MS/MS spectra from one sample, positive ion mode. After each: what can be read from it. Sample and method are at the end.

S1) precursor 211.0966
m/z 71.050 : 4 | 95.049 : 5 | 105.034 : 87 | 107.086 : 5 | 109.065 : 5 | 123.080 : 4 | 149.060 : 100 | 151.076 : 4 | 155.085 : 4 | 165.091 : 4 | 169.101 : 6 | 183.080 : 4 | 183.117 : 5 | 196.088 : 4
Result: Tentatively 2-(2-Hydroxyethoxy)ethyl benzoate, O=C(OCCOCCO)c1ccccc1 (C11H14O4, [M+H]+). Class: Benzene and substituted derivatives. Confidence 0.53. Observed at 4.9 min.
Candidates for C11H14O4 [M+H]+, with the chance of each: 2-(2-Hydroxyethoxy)ethyl benzoate, O=C(OCCOCCO)c1ccccc1, p=0.53; not listed, p=0.47
Annotated peaks: 95.049 = C6H7O+; 105.034 = C7H5O+; 107.086 = C8H11+; 109.065 = C7H9O+; 123.080 = C8H11O+; 149.060 = C9H9O2+; 151.076 = C9H11O2+

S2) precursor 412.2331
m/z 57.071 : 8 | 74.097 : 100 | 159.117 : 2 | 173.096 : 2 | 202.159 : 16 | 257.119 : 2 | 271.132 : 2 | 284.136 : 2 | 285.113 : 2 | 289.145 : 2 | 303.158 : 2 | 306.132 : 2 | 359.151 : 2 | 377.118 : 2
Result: By mass alone: 74.097 C4H12N+, 57.071 C4H9+. Formula: undetermined. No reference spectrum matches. Observed at 4.8 min.

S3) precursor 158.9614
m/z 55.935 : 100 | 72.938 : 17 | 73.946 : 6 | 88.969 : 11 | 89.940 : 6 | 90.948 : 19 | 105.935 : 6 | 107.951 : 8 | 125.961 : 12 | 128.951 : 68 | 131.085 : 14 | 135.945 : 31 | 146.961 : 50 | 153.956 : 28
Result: Reads as inorganic or metal-containing ion. Confidence 0.80. Observed at 4.8 min.

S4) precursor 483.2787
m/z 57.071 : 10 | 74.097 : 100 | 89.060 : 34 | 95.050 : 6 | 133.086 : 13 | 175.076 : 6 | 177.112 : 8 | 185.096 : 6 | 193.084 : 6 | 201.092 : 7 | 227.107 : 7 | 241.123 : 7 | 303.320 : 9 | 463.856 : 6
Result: By mass alone: 133.086 C6H13O3+, 95.050 C6H7O+, 89.060 C4H9O2+, 74.097 C4H12N+. Commonly read as 89.060 (polyethylene glycol unit), though other structures fit. Formula: undetermined. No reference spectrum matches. Observed at 4.9 min.

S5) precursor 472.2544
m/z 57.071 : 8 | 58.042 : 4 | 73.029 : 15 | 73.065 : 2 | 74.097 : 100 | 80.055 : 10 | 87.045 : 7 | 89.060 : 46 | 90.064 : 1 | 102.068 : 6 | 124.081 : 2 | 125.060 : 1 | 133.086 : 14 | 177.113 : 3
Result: Ranked ion formulas (unconfirmed): C23H38NO9+ (74% of fragment height). If C23H38NO9+: main product ions: 133.086 C6H13O3+, 89.060 C4H9O2+, 87.045 C4H7O2+, 73.029 C3H5O2+, 57.071 C4H9+. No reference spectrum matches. Observed at 4.8 min.

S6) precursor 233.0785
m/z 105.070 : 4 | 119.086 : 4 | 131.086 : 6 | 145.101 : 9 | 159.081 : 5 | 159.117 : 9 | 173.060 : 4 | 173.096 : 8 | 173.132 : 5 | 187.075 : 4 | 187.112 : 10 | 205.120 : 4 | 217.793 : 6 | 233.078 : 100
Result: C11H14NaO4+; most likely C11H14O4 as [M+Na]+. No structure assigned. Observed at 4.9 min.

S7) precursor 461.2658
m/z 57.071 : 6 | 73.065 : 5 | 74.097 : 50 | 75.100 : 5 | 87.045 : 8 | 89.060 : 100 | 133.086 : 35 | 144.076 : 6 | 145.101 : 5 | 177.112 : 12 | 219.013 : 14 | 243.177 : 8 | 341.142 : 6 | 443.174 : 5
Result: By mass alone: 133.086 C6H13O3+, 89.060 C4H9O2+, 87.045 C4H7O2+, 74.097 C4H12N+, 73.065 C4H9O+, 57.071 C4H9+. Commonly read as 133.086 (polyethylene glycol unit), 89.060 (polyethylene glycol unit), though other structures fit. Formula: undetermined. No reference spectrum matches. Observed at 4.8 min.

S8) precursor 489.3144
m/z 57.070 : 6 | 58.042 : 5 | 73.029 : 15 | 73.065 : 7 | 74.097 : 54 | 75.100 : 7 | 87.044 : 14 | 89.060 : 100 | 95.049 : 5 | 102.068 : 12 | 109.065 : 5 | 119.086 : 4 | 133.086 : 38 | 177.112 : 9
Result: By mass alone: 95.049 C6H7O+, 89.060 C4H9O2+, 87.044 C4H7O2+, 74.097 C4H12N+, 73.065 C4H9O+, 73.029 C3H5O2+, 57.070 C4H9+. Commonly read as 89.060 (polyethylene glycol unit), though other structures fit. Formula: undetermined. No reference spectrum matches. Observed at 4.9 min.

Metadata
Source given for the study: environmental samples
Acquired on: Q Exactive HF
Preparation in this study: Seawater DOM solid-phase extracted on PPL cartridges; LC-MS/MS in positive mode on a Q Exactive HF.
Setting: incubation experiment E2
Method: LC-MS/MS positive mode, Q Exactive HF
Material: seawater dissolved organic matter
Extract: PPL solid-phase extraction
Study: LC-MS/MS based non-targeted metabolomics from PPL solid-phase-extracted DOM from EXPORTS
Tags: DOM, LC-MS/MS
